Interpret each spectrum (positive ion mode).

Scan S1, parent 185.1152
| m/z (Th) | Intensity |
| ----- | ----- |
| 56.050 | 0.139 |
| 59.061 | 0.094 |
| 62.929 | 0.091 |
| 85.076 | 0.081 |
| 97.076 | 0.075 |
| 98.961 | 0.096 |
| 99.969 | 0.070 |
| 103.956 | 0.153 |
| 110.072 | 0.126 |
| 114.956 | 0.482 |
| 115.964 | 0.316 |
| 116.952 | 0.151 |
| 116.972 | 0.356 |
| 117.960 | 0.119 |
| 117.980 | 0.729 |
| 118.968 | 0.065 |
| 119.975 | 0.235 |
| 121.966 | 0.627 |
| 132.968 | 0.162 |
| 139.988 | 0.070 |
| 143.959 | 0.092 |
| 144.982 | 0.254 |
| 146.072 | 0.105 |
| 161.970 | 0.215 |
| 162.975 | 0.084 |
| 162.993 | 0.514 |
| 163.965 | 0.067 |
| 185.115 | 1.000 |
Low-mass fragments fit 110.072 C5H8N3+. Possible markers: 110.072 (histidine immonium). Observed at 431 s.

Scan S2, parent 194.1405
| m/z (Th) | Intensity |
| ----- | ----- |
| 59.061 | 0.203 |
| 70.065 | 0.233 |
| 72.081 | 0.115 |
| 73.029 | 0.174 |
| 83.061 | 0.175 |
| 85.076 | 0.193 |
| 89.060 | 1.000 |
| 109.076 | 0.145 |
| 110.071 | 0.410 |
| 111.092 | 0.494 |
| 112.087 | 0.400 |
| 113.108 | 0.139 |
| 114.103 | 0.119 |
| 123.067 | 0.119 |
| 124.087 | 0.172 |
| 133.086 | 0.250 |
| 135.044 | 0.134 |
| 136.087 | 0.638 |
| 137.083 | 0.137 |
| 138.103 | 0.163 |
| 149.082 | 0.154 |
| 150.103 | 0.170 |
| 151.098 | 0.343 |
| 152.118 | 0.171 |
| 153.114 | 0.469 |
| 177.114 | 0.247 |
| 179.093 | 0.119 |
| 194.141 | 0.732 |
The ion is C9H16N5+. A better scan would help confirm this. (p = 0.90). Observed at 438 s.
Peaks:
- 194.141 C9H16N5+ precursor
- 153.114 C7H13N4+ (C2H3N lost)
- 152.118 C8H14N3+ (CH2N2 lost)
- 151.098 C7H11N4+ (C2H5N lost)
- 150.103 C8H12N3+ (CH4N2 lost)
- 149.082 C7H9N4+ (C2H7N lost)
- 138.103 C7H12N3+ (C2H4N2 lost)
- 137.083 C6H9N4+ (C3H7N lost)
- 136.087 C7H10N3+ (C2H6N2 lost)
- 124.087 C6H10N3+ (C3H6N2 lost)
- 123.067 C5H7N4+ (C4H9N lost)
- 114.103 C5H12N3+ (C4H4N2 lost)
- 113.108 C6H13N2+ (C3H3N3 lost)
- 112.087 C5H10N3+ (C4H6N2 lost)
- 111.092 C6H11N2+ (C3H5N3 lost)
- 110.071 C5H8N3+ (C4H8N2 lost)
- 109.076 C6H9N2+ (C3H7N3 lost)
- 85.076 C4H9N2+
- 83.061 C4H7N2+
- 72.081 C4H10N+
- 70.065 C4H8N+
- 59.061 C2H7N2+

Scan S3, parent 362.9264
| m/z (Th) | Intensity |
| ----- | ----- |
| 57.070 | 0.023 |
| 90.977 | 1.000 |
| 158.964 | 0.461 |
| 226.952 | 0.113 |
Probably not a sample metabolite as such: salt cluster ion, C5H5O10Na6+. (p = 0.94). Observed at 438 s.

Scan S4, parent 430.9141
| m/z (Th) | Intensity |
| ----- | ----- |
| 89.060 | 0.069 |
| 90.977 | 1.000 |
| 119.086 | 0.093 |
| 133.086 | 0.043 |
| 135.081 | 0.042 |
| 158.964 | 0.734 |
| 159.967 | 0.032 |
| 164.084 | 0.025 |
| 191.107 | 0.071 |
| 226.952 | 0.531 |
Probably not a sample metabolite as such: salt cluster ion, C6H6O12Na7+. (p = 0.84). Observed at 438 s.

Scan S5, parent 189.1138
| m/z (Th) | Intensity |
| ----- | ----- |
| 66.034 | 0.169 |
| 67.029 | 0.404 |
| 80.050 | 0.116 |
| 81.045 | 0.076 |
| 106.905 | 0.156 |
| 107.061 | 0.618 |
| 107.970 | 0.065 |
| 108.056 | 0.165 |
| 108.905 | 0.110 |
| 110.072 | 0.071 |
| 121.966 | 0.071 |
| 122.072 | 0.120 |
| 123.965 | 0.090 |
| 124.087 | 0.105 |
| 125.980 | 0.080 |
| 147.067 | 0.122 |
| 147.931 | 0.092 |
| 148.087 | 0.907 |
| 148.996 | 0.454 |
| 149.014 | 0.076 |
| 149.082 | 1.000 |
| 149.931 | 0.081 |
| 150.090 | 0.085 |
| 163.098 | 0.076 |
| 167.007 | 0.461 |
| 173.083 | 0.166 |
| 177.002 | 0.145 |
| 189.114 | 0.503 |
Best ion formula, uncertain: C10H13N4+. (p = 0.69). Observed at 434 s.
Peaks:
- 189.114 C10H13N4+ precursor
- 173.083 C9H9N4+ (CH4 lost)
- 163.098 C8H11N4+ (C2H2 lost)
- 149.082 C7H9N4+ (C3H4 lost)
- 148.087 C8H10N3+ (C2H3N lost)
- 147.067 C7H7N4+ (C3H6 lost)
- 124.087 C6H10N3+ (C4H3N lost)
- 122.072 C6H8N3+ (C4H5N lost)
- 110.072 C5H8N3+ (C5H5N lost)
- 108.056 C5H6N3+ (C5H7N lost)
- 107.061 C6H7N2+ (C4H6N2 lost)
- 81.045 C4H5N2+
- 80.050 C5H6N+
- 67.029 C3H3N2+
- 66.034 C4H4N+

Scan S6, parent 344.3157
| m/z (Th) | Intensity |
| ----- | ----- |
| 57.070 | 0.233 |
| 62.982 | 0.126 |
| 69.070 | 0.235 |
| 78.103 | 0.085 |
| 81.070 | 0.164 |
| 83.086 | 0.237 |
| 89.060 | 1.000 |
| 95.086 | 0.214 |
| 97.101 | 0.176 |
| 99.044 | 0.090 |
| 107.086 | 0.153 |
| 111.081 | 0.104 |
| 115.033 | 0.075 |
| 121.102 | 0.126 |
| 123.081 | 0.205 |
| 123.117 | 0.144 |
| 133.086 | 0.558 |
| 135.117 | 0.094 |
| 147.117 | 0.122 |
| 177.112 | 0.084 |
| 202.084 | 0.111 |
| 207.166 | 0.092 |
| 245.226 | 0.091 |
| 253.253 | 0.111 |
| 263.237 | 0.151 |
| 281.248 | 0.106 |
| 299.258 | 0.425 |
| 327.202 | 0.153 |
Ion C20H42NO3+, likely [M+NH4]+ of C20H38O3; structure open. Class: Fatty Acyls. (p = 0.82). Observed at 426 s.
Peaks:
- 299.258 C18H35O3+ (C2H7N lost)
- 281.248 C18H33O2+ (C2H9NO lost)
- 263.237 C18H31O+ (C2H11NO2 lost)
- 253.253 C17H33O+ (C3H9NO2 lost)
- 245.226 C18H29+ (C2H13NO3 lost)
- 147.117 C11H15+
- 135.117 C10H15+
- 123.117 C9H15+
- 123.081 C8H11O+
- 121.102 C9H13+
- 111.081 C7H11O+
- 107.086 C8H11+
- 99.044 C5H7O2+
- 97.101 C7H13+
- 95.086 C7H11+
- 83.086 C6H11+
- 81.070 C6H9+
- 69.070 C5H9+
- 57.070 C4H9+

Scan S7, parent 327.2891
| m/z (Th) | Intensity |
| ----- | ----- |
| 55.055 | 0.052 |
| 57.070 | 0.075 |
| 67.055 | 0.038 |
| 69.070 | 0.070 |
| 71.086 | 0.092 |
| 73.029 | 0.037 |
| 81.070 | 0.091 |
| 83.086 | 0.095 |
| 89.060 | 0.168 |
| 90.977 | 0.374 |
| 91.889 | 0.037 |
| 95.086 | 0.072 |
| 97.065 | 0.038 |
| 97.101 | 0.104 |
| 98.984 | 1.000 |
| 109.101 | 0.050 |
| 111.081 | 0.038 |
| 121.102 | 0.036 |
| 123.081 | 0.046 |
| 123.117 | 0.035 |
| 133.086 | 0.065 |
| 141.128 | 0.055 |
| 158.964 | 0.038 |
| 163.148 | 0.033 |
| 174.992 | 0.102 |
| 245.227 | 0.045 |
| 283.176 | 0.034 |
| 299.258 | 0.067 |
The ion is C20H39O3+. A better scan would help confirm this. Some main peaks are unassigned, so the spectrum may be mixed. Observed at 426 s.

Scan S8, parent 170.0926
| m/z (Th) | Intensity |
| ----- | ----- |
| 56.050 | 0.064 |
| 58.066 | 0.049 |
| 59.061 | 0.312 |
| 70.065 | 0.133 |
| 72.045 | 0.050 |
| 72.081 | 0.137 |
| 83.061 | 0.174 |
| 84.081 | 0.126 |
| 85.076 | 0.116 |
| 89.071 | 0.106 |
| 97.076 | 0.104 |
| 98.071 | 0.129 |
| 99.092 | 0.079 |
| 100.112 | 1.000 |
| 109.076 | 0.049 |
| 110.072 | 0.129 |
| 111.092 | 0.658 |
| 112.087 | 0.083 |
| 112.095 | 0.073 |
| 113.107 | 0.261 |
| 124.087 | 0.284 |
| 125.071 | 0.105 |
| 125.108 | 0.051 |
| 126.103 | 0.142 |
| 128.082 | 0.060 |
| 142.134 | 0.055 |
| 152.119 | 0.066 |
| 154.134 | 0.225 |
Ion C7H12N3O2+, likely [M+H]+ of C7H11N3O2; structure open. (p = 0.79). Observed at 441 s.
Possible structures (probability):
- 1-Methyl-L-histidine, Cn1cnc(CC(N)C(=O)O)c1 as [M+H]+ 0.06
- 3-methylhistidine, C[n+]1c[nH]cc1CC(N)C(=O)O as [M+H]+ 0.06
- 2-(1H-imidazol-5-ylmethylamino)propanoic acid, CC(NCc1cnc[nH]1)C(=O)O as [M+H]+ 0.04
- none of these 0.84
Peaks:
- 128.082 C5H10N3O+ (C2H2O lost)
- 126.103 C6H12N3+ (CO2 lost)
- 125.071 C6H9N2O+ (CH3NO lost)
- 124.087 C6H10N3+ (CH2O2 lost)
- 112.087 C5H10N3+ (C2H2O2 lost)
- 111.092 C6H11N2+ (CHNO2 lost)
- 110.072 C5H8N3+ (C2H4O2 lost)
- 109.076 C6H9N2+ (CH3NO2 lost)
- 99.092 C5H11N2+ (C2HNO2 lost)
- 98.071 C4H8N3+ (C3H4O2 lost)
- 97.076 C5H9N2+ (C2H3NO2 lost)
- 89.071 C3H9N2O+ (C4H3NO lost)
- 85.076 C4H9N2+ (C3H3NO2 lost)
- 84.081 C5H10N+ (C2H2N2O2 lost)
- 83.061 C4H7N2+ (C3H5NO2 lost)
- 72.081 C4H10N+ (C3H2N2O2 lost)
- 72.045 C3H6NO+ (C4H6N2O lost)
- 70.065 C4H8N+
- 59.061 C2H7N2+
- 58.066 C3H8N+
- 56.050 C3H6N+

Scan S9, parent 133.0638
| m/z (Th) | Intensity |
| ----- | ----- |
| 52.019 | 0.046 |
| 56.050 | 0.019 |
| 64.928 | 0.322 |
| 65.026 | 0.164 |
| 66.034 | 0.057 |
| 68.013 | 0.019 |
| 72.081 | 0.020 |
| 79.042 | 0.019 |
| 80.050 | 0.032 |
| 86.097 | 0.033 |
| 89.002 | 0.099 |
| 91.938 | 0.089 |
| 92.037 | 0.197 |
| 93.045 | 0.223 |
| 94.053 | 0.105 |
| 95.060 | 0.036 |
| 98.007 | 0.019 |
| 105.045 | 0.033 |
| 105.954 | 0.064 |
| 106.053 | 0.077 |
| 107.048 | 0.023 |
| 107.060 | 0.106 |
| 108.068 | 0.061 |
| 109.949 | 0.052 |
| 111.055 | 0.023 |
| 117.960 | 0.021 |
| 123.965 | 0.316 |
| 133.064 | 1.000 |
Mass differences fit HCN to 106.053. Low-mass fragments fit 105.045 C6H5N2+, 93.045 C5H5N2+, 86.097 C5H12N+, 72.081 C4H10N+, 66.034 C4H4N+, 56.050 C3H6N+. Observed at 432 s.

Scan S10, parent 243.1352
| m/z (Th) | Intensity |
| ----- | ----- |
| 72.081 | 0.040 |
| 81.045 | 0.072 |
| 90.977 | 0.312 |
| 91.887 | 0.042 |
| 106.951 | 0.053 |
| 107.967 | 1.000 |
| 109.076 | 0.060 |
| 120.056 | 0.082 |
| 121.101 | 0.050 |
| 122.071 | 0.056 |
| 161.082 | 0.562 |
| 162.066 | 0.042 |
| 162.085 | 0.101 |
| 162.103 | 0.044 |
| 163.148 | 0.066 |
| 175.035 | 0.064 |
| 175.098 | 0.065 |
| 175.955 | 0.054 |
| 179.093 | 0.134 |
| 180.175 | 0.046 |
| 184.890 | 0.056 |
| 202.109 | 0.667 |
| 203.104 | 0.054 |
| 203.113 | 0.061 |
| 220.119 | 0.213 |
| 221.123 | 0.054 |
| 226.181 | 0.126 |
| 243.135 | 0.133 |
The ion is C12H15N6+. This ion alone may not settle the call. Some main peaks are unassigned, so the spectrum may be mixed. Observed at 439 s.

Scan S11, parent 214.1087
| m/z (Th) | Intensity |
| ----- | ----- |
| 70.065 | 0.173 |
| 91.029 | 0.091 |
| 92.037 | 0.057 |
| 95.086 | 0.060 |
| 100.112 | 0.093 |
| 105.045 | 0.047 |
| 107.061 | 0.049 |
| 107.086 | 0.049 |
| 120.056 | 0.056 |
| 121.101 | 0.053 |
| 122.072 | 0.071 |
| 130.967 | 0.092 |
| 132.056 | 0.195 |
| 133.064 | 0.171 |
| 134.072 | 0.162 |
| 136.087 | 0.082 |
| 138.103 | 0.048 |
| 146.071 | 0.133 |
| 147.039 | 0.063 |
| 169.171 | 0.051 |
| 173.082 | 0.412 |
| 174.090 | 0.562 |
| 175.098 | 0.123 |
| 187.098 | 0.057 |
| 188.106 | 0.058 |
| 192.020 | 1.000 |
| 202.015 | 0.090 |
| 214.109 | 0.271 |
Best ion formula, uncertain: C11H12N5+. (p = 0.60). Observed at 435 s.
Peaks:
- 214.109 C11H12N5+ precursor
- 187.098 C10H11N4+ (HCN lost)
- 175.098 C9H11N4+ (C2HN lost)
- 174.090 C9H10N4+•
- 173.082 C9H9N4+ (C2H3N lost)
- 146.071 C8H8N3+ (C3H4N2 lost)
- 136.087 C7H10N3+ (C4H2N2 lost)
- 134.072 C7H8N3+ (C4H4N2 lost)
- 133.064 C7H7N3+•
- 132.056 C7H6N3+ (C4H6N2 lost)
- 122.072 C6H8N3+ (C5H4N2 lost)
- 120.056 C6H6N3+ (C5H6N2 lost)
- 107.061 C6H7N2+
- 105.045 C6H5N2+
- 91.029 C5H3N2+
- 70.065 C4H8N+

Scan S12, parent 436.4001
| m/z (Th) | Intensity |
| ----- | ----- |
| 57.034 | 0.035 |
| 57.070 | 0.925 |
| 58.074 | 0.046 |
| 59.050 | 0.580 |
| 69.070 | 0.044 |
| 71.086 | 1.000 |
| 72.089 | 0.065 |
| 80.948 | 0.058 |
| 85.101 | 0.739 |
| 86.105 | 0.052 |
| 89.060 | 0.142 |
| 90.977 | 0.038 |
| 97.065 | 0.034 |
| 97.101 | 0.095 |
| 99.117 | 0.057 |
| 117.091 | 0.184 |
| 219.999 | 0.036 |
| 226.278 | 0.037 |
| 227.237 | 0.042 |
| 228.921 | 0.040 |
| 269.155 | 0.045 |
[M+NH4]+ of C24H50O5; a weak lead is CCCCCCCCCCCCOCC(C)OCC(C)OCC(C)OCC(C)O or something close to it. Class: Organooxygen compounds. (p = 0.56). Observed at 437 s.
Possible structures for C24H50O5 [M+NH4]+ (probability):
- CCCCCCCCCCCCOCC(C)OCC(C)OCC(C)OCC(C)O 0.56
- 2-[2-[2-(2-dodecoxypropoxy)propoxy]propoxy]propan-1-ol, CCCCCCCCCCCCOC(C)COC(C)COC(C)COC(C)CO 0.21
- none of these 0.23
Peaks:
- 227.237 C15H31O+
- 117.091 C6H13O2+
- 99.117 C7H15+
- 97.101 C7H13+
- 85.101 C6H13+
- 71.086 C5H11+
- 69.070 C5H9+
- 59.050 C3H7O+
- 57.070 C4H9+

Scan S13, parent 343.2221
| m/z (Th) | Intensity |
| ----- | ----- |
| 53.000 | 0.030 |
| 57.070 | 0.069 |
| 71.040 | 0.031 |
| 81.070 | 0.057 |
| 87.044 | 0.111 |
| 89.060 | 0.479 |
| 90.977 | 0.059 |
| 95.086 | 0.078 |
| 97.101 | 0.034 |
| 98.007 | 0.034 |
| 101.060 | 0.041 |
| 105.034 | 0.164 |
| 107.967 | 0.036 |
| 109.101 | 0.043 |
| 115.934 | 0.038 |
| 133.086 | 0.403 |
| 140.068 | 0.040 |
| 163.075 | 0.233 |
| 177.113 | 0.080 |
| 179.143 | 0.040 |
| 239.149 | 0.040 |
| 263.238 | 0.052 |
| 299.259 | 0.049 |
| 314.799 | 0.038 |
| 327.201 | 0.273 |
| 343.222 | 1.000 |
Low-mass fragments fit 133.086 C6H13O3+, 109.101 C8H13+, 101.060 C5H9O2+, 97.101 C7H13+, 95.086 C7H11+, 89.060 C4H9O2+, 87.044 C4H7O2+, 81.070 C6H9+, 57.070 C4H9+. Possible markers: 133.086 (polyethylene glycol unit), 89.060 (polyethylene glycol unit). Observed at 428 s.

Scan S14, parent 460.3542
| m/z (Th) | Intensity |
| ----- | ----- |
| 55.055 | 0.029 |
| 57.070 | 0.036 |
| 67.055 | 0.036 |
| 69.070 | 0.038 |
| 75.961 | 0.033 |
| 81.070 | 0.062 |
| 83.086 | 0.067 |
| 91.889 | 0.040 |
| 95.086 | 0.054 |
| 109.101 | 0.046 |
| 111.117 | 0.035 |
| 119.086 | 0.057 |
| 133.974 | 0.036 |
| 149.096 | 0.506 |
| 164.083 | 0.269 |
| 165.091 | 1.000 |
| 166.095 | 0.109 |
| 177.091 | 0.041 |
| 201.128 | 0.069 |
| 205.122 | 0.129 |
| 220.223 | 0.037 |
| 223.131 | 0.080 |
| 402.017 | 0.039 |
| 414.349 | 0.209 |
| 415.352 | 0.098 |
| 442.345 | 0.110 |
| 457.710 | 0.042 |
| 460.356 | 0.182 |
Mass differences fit H2O to 442.345, CH2O2 to 414.349. Tentative formulas, best first: C27H46N3O3+ 0.72; C25H51NO4P+ 0.27. Top candidate: [M+H]+ of C27H45N3O3. If C27H46N3O3+: peaks explained: 442.345 C27H44N3O2+, 414.349 C26H44N3O+, 205.122 C13H17O2+, 201.128 C14H17O+, 177.091 C11H13O2+, 165.091 C10H13O2+, 149.096 C10H13O+, 119.086 C9H11+, 109.101 C8H13+, 95.086 C7H11+, 83.086 C6H11+, 81.070 C6H9+. Observed at 426 s.

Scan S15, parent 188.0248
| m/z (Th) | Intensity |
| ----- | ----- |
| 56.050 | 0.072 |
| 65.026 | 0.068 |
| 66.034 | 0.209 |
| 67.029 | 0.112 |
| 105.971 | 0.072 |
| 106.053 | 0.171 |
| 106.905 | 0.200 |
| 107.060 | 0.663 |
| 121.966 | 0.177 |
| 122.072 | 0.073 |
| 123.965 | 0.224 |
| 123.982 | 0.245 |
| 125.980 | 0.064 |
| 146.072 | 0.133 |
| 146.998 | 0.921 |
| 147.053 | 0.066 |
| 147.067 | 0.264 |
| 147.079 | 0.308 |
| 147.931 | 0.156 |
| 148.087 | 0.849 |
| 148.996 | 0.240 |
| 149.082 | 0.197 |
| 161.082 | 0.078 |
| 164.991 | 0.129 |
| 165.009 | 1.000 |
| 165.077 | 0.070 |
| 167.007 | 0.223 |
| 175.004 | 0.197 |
Probably not a sample metabolite as such: iron adduct ion, FeC5H12N2O2+. (p = 0.65). Observed at 433 s.

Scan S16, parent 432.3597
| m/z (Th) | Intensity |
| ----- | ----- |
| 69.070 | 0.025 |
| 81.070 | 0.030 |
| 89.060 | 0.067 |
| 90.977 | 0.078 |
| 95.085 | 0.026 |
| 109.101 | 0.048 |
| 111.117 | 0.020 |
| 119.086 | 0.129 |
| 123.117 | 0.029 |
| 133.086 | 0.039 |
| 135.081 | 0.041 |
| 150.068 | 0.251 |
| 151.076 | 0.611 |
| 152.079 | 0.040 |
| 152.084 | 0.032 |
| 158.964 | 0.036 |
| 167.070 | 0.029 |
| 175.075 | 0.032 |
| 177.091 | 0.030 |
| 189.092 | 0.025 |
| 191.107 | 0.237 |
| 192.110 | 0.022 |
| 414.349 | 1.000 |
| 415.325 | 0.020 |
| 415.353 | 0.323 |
Mass differences fit H2O to 414.349. Low-mass fragments fit 119.086 C9H11+, 89.060 C4H9O2+. Observed at 430 s.

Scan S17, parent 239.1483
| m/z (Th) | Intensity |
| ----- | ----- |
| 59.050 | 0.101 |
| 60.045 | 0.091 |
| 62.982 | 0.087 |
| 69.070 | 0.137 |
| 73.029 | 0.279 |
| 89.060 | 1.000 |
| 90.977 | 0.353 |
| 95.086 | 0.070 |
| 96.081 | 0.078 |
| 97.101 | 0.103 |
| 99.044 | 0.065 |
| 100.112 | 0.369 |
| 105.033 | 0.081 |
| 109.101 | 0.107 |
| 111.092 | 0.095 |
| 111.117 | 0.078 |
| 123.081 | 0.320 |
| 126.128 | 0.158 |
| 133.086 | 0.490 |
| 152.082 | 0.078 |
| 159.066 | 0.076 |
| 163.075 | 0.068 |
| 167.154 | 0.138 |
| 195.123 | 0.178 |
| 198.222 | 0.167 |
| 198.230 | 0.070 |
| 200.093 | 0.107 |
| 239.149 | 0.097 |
Likely pentaethylene glycol, OCCOCCOCCOCCOCCO (C10H22O6, [M+H]+). Class: Organooxygen compounds. (p = 0.82). Observed at 429 s.
Possible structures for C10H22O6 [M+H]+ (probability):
- pentaethylene glycol, OCCOCCOCCOCCOCCO 0.82
- none of these 0.18
Peaks:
- 239.149 C10H23O6+ precursor
- 195.123 C8H19O5+ (C2H4O lost)
- 159.066 C7H11O4+ (C3H12O2 lost)
- 133.086 C6H13O3+ from *CCOCCOCCO
- 123.081 C8H11O+
- 111.117 C8H15+
- 109.101 C8H13+
- 105.033 C7H5O+
- 99.044 C5H7O2+
- 97.101 C7H13+
- 95.086 C7H11+
- 89.060 C4H9O2+ from *CCOCCO
- 73.029 C3H5O2+
- 69.070 C5H9+
- 59.050 C3H7O+

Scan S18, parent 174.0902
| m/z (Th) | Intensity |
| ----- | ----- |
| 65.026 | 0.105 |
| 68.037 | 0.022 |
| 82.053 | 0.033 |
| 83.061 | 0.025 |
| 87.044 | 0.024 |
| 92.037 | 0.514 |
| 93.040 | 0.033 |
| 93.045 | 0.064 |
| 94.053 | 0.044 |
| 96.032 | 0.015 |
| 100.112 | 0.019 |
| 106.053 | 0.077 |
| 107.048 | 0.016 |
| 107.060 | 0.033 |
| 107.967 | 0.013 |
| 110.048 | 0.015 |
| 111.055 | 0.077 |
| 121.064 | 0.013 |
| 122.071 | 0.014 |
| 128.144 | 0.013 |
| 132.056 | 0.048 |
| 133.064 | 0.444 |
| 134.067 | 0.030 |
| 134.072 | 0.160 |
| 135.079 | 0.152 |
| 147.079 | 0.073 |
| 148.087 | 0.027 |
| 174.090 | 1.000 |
Mass differences fit HCN to 147.079. Low-mass fragments fit 134.072 C7H8N3+, 132.056 C7H6N3+, 107.060 C6H7N2+. Observed at 439 s.

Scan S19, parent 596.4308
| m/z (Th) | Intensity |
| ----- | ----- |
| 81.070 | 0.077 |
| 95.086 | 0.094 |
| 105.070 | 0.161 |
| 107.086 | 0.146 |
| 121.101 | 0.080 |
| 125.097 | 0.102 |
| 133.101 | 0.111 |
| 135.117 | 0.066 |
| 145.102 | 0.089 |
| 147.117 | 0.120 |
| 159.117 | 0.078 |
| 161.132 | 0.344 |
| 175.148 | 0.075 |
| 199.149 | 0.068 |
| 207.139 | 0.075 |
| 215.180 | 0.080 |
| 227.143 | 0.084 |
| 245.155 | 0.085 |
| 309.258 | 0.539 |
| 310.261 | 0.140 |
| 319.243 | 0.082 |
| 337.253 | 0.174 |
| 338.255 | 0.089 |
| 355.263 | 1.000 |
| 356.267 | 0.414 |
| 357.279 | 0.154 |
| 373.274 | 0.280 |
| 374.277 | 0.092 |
Ion C37H58NO5+, likely [M+NH4]+ of C37H54O5; structure open. (p = 0.82). Observed at 428 s.
Possible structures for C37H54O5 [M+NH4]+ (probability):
- CC(C)Cc1ccc(C(C)C(=O)OC2CCC3(C)C(CCC4C3CC(=O)C3(C)C(C(C)CCC(=O)O)CCC43)C2)cc1 (in silico) 0.18
- none of these 0.82
Peaks:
- 373.274 C24H37O3+
- 357.279 C24H37O2+
- 355.263 C24H35O2+
- 337.253 C24H33O+
- 319.243 C24H31+
- 309.258 C23H33+
- 245.155 C16H21O2+
- 227.143 C16H19O+
- 215.180 C16H23+
- 207.139 C13H19O2+
- 199.149 C15H19+
- 175.148 C13H19+
- 161.132 C12H17+
- 159.117 C12H15+
- 147.117 C11H15+
- 145.102 C11H13+
- 135.117 C10H15+
- 133.101 C10H13+
- 125.097 C8H13O+
- 121.101 C9H13+
- 107.086 C8H11+
- 105.070 C8H9+
- 95.086 C7H11+
- 81.070 C6H9+

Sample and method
Organism: Homo sapiens
MS platform: Q Exactive
Study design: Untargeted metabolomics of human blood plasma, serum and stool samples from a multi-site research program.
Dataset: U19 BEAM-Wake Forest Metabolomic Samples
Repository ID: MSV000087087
